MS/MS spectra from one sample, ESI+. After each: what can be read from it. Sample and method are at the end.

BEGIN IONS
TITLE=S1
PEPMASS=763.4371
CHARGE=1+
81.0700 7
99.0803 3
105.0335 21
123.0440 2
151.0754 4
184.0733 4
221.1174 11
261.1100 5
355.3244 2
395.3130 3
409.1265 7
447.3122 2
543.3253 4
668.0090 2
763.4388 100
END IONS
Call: By mass alone: 123.0440 C7H7O2+, 99.0803 C6H11O+, 81.0700 C6H9+. No confident formula. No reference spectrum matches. Retention 9.8 min.

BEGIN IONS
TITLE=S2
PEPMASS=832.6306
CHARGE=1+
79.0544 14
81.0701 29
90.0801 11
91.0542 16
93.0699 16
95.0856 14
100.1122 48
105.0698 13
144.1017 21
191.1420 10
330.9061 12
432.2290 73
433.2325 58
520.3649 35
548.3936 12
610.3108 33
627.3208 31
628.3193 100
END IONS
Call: By mass alone: 144.1017 C7H14NO2+, 105.0698 C8H9+, 100.1122 C6H14N+, 95.0856 C7H11+, 93.0699 C7H9+, 91.0542 C7H7+, 81.0701 C6H9+, 79.0544 C6H7+. Commonly read as 91.0542 (benzyl or tropylium), though other structures fit. No confident formula. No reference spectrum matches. Retention 10.0 min.

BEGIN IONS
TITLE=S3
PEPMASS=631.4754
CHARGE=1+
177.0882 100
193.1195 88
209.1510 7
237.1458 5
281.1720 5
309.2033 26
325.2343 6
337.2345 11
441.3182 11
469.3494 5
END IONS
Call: Tentative formulas, best first: C33H68NaO9+ (score 0.24, explains 95%). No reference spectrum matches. Retention 9.5 min.

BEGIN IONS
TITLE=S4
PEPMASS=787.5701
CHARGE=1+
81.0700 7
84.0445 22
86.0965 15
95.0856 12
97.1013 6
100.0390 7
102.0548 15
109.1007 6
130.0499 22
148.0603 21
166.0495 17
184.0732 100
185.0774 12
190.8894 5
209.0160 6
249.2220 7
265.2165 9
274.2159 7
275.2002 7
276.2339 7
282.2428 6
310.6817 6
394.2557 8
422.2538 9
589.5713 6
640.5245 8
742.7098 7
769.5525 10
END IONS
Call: By mass alone: 130.0499 C5H8NO3+, 109.1007 C8H13+, 102.0548 C4H8NO2+, 100.0390 C4H6NO2+, 97.1013 C7H13+, 95.0856 C7H11+, 86.0965 C5H12N+, 84.0445 C4H6NO+, 81.0700 C6H9+. Commonly read as 84.0445 (glutamate or glutamine fragment), though other structures fit. No confident formula. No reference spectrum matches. Retention 9.1 min.

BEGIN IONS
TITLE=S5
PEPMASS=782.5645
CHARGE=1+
81.0700 10 C6H9+
83.0855 4 C6H11+
86.0965 41 C5H12N+
95.0856 8 C7H11+
97.1012 4 C7H13+
146.9817 100 C2H5NaO4P+
154.9801 4
388.1750 4
436.9243 5
524.8090 4
577.5219 20 C40H67NO+•
599.5006 34
723.4969 27
782.5550 26
END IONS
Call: Likely the lipid PC 34:1 (C42H82NO8P, [M+Na]+). (p = 0.76). Retention 7.8 min.

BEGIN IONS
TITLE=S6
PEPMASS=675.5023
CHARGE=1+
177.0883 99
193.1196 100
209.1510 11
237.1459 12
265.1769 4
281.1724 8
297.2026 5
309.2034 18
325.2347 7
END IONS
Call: No confident formula. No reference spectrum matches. Retention 9.3 min.

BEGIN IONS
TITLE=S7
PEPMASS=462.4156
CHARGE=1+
81.0700 8 C6H9+
83.0857 20 C6H11+
89.0598 100
95.0859 6 C7H11+
97.1014 25 C7H13+
107.0703 5 C4H11O3+
111.1169 9 C8H15+
125.1320 5 C9H17+
133.0859 40
151.0963 10 C6H15O4+
177.1122 8
195.1224 42 C8H19O5+
445.3905 23 C26H53O5+ loss of NH3
END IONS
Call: Tentatively 2-[2-[2-(2-octadec-9-enoxyethoxy)ethoxy]ethoxy]ethanol, CCCCCCCCC=CCCCCCCCCOCCOCCOCCOCCO or a related isomer (C26H52O5, [M+NH4]+). Class: Organooxygen compounds. (p = 0.63). Retention 8.4 min.
Ranked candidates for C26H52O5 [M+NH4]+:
  2-[2-[2-(2-octadec-9-enoxyethoxy)ethoxy]ethoxy]ethanol, CCCCCCCCC=CCCCCCCCCOCCOCCOCCOCCO: 0.63
  other: 0.37

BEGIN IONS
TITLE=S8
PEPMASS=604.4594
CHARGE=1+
150.0220 13 C4H8NO3S+
250.2529 64 C17H32N+
332.2252 100 C17H34NO3S+
586.4488 6 C33H64NO5S+ loss of H2O
END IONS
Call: Likely formula C33H65NO6S ([M+H]+, ion C33H66NO6S+). Class: Fatty Acyls. (p = 0.89). Retention 9.2 min.
Ranked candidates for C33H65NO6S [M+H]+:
  CC(C)CCCCCCCCCC=CC(O)C(CS(=O)(=O)O)NC(=O)C(O)CCCCCCCCCCCC(C)C (in silico): 0.19
  CCCCCCCCCCCCC=CC(O)C(CS(=O)(=O)O)NC(=O)C(O)CCCCCCCCCCCCCC: 0.07
  other: 0.74

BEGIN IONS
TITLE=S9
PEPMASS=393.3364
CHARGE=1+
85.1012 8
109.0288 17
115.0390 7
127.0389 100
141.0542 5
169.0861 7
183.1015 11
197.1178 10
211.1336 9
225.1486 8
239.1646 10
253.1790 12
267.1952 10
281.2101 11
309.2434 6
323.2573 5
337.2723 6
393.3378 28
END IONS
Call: By mass alone: 127.0389 C6H7O3+, 115.0390 C5H7O3+, 109.0288 C6H5O2+, 85.1012 C6H13+. No confident formula. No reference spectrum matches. Retention 9.8 min.

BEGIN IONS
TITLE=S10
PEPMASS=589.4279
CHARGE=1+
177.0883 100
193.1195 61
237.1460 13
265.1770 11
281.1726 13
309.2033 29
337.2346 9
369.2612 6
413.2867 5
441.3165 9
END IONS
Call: No confident formula. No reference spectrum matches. Retention 8.8 min.

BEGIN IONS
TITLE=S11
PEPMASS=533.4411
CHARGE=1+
83.0857 60 C6H11+
85.1011 22 C6H13+
95.0854 6 C7H11+
97.1013 100 C7H13+
111.1169 55 C8H15+
123.9152 4
125.1327 21 C9H17+
147.1378 5 C8H19O2+
END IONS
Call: Best ion formula, uncertain: C30H61O7+. A better scan would help confirm this. (p = 0.74). Retention 8.4 min.

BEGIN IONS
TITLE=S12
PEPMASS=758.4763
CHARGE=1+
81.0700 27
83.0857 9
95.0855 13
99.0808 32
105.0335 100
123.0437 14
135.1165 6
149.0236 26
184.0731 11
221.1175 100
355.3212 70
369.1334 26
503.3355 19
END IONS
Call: By mass alone: 135.1165 C10H15+, 99.0808 C6H11O+, 95.0855 C7H11+, 83.0857 C6H11+, 81.0700 C6H9+. Tentative formulas, best first: C43H69NO8P+ (score 0.44, explains 100%). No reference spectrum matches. Retention 9.8 min.

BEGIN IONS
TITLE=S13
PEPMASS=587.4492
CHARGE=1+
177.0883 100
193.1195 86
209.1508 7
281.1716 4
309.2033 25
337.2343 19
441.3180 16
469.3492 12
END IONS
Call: No confident formula. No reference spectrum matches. Retention 9.7 min.

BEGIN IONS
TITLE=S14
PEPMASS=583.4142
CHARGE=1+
79.0542 10 C6H7+
81.0700 15 C6H9+
93.0698 17 C7H9+
95.0854 13 C7H11+
105.0699 23 C8H9+
107.0855 19 C8H11+
109.1011 16 C8H13+
119.0853 38 C9H11+
121.1009 18 C9H13+
131.0855 15 C10H11+
133.0647 100 C9H9O+
133.1010 18 C10H13+
135.1169 9 C10H15+
143.0853 10 C11H11+
145.1013 29 C11H13+
147.1168 16 C11H15+
157.1013 24 C12H13+
159.1169 20 C12H15+
169.1016 9 C13H13+
171.1169 15 C13H15+
173.1329 19 C13H17+
183.1164 14 C14H15+
185.1326 17 C14H17+
191.1427 9 C13H19O+
197.1329 12 C15H17+
203.1429 46 C14H19O+
209.1317 20 C16H17+
283.2046 8 C20H27O+
END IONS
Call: Tentatively 4',4'-dihydroxyechinenone, CC(C=CC=C(C)C=CC1=C(C)C(=O)CCC1(C)C)=CC=CC=C(C)C=CC=C(C)C=CC1=C(C)C(O)(O)CCC1(C)C or a related isomer (C40H54O3, [M+H]+). Class: Prenol lipids. (p = 0.51). Retention 8.7 min.
Ranked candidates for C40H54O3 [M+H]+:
  4',4'-dihydroxyechinenone, CC(C=CC=C(C)C=CC1=C(C)C(=O)CCC1(C)C)=CC=CC=C(C)C=CC=C(C)C=CC1=C(C)C(O)(O)CCC1(C)C: 0.11
  CC(C=CC=C(C)C=CC=C(C)C=CC(O)C(C)(C)O)=CC=CC=C(C)C=CC=C(C)C=CC1=C(C)C(=O)CCC1(C)C: 0.03
  other: 0.86

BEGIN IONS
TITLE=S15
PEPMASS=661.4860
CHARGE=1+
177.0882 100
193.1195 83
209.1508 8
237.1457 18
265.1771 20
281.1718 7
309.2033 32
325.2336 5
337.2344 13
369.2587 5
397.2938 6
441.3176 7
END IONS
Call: No confident formula. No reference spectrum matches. Retention 9.6 min.

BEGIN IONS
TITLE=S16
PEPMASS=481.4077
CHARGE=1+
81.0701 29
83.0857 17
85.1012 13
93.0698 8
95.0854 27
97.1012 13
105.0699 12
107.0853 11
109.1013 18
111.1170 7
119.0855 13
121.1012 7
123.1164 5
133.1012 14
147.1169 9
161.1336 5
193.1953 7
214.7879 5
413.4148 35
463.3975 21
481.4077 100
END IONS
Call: Neutral losses: H2O to 463.3975. By mass alone: 147.1169 C11H15+, 133.1012 C10H13+, 123.1164 C9H15+, 121.1012 C9H13+, 119.0855 C9H11+, 111.1170 C8H15+, 109.1013 C8H13+, 107.0853 C8H11+, 105.0699 C8H9+, 97.1012 C7H13+, 95.0854 C7H11+, 93.0698 C7H9+, 85.1012 C6H13+, 83.0857 C6H11+, 81.0701 C6H9+. Tentative formulas, best first: C30H57O2S+ (score 0.25, explains 94%). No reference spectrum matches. Retention 9.8 min.

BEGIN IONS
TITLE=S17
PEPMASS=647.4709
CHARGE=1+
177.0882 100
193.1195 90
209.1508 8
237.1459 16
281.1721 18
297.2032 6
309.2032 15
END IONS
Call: Tentative formulas, best first: C33H68NaO10+ (score 0.24, explains 97%). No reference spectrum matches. Retention 8.4 min.

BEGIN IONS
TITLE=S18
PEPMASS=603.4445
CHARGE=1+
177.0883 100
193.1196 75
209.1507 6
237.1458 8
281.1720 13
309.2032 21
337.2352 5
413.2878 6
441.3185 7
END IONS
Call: No confident formula. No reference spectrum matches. Retention 8.5 min.

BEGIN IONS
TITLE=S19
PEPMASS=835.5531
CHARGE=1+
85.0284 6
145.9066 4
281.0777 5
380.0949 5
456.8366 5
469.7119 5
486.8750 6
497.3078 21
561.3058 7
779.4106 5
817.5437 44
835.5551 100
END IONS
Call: Neutral losses: H2O to 817.5437. By mass alone: 85.0284 C4H5O2+. No confident formula. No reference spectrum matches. Retention 9.5 min.

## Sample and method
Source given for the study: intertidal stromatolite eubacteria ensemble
Instrument: Q Exactive
Preparation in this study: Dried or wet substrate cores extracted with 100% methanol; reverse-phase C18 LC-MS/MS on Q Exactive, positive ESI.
Sample: method: C18 reverse phase, positive ESI, Q Exactive; material: stromatolite substrate core; core depth: top; extract: methanol (100%)
Study: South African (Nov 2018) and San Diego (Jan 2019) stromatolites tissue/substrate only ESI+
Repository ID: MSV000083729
